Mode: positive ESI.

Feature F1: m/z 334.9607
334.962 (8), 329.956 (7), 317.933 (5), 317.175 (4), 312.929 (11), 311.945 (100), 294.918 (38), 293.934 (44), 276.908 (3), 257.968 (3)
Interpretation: Reads as inorganic or metal-containing ion. Retention 408 s.

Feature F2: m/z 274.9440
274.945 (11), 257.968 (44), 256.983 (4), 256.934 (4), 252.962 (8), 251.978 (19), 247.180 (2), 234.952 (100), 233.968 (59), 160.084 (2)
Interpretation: Reads as inorganic or metal-containing ion. Retention 414 s.

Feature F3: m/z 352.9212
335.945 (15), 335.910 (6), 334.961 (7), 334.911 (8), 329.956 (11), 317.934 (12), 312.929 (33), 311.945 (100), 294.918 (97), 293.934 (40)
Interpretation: Reads as inorganic or metal-containing ion. Retention 414 s.

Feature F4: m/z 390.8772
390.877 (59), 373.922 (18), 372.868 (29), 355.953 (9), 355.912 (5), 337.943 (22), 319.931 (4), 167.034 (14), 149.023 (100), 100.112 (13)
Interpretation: Reads as inorganic or metal-containing ion. Retention 415 s.

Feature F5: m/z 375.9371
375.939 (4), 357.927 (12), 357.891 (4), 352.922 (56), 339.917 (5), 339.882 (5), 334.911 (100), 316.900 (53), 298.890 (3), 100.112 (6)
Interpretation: Reads as inorganic or metal-containing ion. Retention 428 s.

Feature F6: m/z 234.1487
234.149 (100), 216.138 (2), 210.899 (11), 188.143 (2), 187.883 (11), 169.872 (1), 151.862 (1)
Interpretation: Tentative composition C14H20NO2+. This ion alone may not settle the call. Retention 430 s.

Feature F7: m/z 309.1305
309.131 (20, C14H22NaO6+ (precursor)), 292.161 (9), 235.094 (9, C11H16NaO4+ loss of C3H6O2), 196.070 (13), 179.068 (100, C8H12NaO3+), 164.081 (33), 137.057 (46, C6H10NaO2+), 124.112 (16), 123.042 (13, C5H8NaO2+), 121.062 (75, C6H10NaO+)
Interpretation: Tentative composition C14H22NaO6+. This ion alone may not settle the call. Retention 430 s.

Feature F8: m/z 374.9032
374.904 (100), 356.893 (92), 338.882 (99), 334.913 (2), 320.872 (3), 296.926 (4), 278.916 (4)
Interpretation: Reads as inorganic or metal-containing ion. Retention 433 s.

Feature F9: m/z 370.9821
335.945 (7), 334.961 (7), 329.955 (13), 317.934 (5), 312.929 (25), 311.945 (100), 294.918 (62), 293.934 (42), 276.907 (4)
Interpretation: Reads as inorganic or metal-containing ion. Retention 447 s.

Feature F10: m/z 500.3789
483.353 (8, C24H51O9+ loss of NH3), 291.216 (3), 251.186 (4), 233.175 (15, C12H25O4+), 175.133 (42, C9H19O3+), 117.091 (100, C6H13O2+), 115.075 (11, C6H11O2+), 101.096 (4, C6H13O+), 100.112 (7), 99.080 (4, C6H11O+)
Interpretation: Likely PPG (8), CC(O)COC(C)COC(C)COC(C)COC(C)COC(C)COC(C)COC(C)CO (C24H50O9, [M+NH4]+). Class: Organooxygen compounds. Retention 448 s.
Possible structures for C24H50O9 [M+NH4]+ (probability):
  PPG (8), CC(O)COC(C)COC(C)COC(C)COC(C)COC(C)COC(C)COC(C)CO, p=0.77
  OCCCOCCCOCCCOCCCOCCCOCCCOCCCOCCCO, p=0.05
  CC(O)COC(C)COC(C)COC(C)COCC(C)OCC(C)OCC(C)OCC(C)O, p=0.04
  other, p=0.14

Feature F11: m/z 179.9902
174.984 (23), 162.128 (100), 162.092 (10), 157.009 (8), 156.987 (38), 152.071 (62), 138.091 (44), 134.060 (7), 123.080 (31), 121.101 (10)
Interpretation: No confident formula. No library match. Retention 456 s.

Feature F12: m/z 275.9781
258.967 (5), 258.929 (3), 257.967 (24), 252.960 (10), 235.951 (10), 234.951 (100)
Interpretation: Reads as inorganic or metal-containing ion. Retention 456 s.

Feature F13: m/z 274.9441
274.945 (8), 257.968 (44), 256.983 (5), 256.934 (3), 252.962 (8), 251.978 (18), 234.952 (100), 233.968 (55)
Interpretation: Reads as inorganic or metal-containing ion. Retention 460 s.

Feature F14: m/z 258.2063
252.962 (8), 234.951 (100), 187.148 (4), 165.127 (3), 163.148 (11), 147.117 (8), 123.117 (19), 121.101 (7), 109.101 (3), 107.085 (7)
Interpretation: Tentative composition C14H28NO3+. Much of the strong signal is not assigned to this ion. Retention 465 s.

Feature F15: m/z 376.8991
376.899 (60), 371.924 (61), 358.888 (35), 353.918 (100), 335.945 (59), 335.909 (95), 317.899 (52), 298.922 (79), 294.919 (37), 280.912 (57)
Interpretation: Reads as inorganic or metal-containing ion. Retention 467 s.

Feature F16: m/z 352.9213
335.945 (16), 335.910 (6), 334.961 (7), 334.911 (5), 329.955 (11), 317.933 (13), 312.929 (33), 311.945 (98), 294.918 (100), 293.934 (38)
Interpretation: Reads as inorganic or metal-containing ion. Retention 473 s.

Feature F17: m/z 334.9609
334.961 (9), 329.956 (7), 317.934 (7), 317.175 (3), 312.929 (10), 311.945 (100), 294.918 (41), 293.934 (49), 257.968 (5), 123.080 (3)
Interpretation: Reads as inorganic or metal-containing ion. Retention 480 s.

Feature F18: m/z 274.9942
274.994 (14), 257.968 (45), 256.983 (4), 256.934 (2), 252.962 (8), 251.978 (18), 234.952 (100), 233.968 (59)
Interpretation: Reads as inorganic or metal-containing ion. Retention 481 s.

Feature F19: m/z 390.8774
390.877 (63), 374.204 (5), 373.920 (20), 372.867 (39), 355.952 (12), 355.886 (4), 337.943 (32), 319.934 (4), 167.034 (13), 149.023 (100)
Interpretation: Reads as inorganic or metal-containing ion. Retention 483 s.

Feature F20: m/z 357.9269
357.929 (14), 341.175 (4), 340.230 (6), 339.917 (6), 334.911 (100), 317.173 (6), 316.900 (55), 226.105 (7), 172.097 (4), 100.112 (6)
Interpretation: Reads as inorganic or metal-containing ion. Retention 502 s.

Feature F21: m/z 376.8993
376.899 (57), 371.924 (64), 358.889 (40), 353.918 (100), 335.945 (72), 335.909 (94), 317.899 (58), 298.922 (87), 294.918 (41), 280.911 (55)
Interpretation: Reads as inorganic or metal-containing ion. Retention 505 s.

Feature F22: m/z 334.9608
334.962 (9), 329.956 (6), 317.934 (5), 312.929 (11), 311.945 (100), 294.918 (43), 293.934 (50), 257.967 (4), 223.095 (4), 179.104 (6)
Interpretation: Reads as inorganic or metal-containing ion. Retention 506 s.

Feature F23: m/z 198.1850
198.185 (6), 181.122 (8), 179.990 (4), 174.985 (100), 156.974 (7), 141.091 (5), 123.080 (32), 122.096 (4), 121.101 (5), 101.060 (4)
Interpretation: Ion formula C12H24NO+; adduct and structure open. This scan alone may not settle the call. Much of the strong signal is not assigned to this ion. Retention 522 s.

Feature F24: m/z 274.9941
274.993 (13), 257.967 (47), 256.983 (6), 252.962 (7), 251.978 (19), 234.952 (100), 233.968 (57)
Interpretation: Reads as inorganic or metal-containing ion. Retention 536 s.

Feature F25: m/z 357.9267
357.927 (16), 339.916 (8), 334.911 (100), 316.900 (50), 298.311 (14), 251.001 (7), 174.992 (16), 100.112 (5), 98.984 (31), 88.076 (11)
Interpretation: Reads as inorganic or metal-containing ion. Retention 544 s.

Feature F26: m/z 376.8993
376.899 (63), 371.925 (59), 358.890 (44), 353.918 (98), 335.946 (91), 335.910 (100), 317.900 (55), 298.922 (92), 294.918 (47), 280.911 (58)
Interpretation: Reads as inorganic or metal-containing ion. Retention 556 s.

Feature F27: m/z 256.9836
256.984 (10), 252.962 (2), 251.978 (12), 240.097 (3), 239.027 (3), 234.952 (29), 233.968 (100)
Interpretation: Reads as inorganic or metal-containing ion. Retention 556 s.

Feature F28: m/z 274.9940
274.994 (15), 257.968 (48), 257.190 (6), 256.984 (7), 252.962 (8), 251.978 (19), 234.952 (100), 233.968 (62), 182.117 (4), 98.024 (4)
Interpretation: Reads as inorganic or metal-containing ion. Retention 564 s.

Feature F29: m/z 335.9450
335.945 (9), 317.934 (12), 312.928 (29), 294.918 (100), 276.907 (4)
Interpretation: Reads as inorganic or metal-containing ion. Retention 572 s.

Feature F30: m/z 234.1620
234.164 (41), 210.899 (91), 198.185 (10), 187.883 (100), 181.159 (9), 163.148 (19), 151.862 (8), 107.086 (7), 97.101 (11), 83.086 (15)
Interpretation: Precursor loses HCl to 198.185. Fragments with one fitting formula: 163.148 C12H19+, 107.086 C8H11+, 97.101 C7H13+, 83.086 C6H11+. No confident formula. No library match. Retention 574 s.

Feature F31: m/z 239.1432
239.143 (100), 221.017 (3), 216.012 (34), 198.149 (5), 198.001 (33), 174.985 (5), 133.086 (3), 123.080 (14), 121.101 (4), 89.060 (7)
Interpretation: Fragments with one fitting formula: 133.086 C6H13O3+, 121.101 C9H13+, 89.060 C4H9O2+. No confident formula. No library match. Retention 578 s.

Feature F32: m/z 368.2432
333.206 (6, C20H29O4+ loss of H2O + NH3), 332.221 (4), 327.195 (8), 327.159 (3), 315.196 (5, C20H27O3+ loss of 2 H2O + NH3), 297.186 (4), 123.081 (3), 111.080 (3), 100.112 (100), 83.086 (7, C6H11+)
Interpretation: Tentative composition C20H34NO5+. Retention 579 s.

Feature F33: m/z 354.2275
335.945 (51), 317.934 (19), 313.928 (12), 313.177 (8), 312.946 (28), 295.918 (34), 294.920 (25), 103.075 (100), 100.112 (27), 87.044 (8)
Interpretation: Tentative composition C19H32NO5+. This scan alone may not settle the call. Much of the strong signal is not assigned to this ion. Retention 580 s.

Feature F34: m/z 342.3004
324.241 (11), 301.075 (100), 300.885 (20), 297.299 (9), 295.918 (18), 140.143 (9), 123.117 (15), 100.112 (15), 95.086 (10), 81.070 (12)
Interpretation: Fragments with one fitting formula: 140.143 C9H18N+, 123.117 C9H15+, 100.112 C6H14N+, 95.086 C7H11+, 81.070 C6H9+. No confident formula. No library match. Retention 584 s.

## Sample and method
Source given for the study: environmental samples
Mass spectrometer: Q Exactive
Preparation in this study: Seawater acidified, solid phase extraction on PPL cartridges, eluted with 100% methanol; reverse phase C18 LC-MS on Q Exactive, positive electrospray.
Extract: solid phase extraction (PPL), methanol
Method: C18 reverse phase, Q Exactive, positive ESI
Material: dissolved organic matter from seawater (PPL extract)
Dataset: Lab ETNP 2017 and 2018
MassIVE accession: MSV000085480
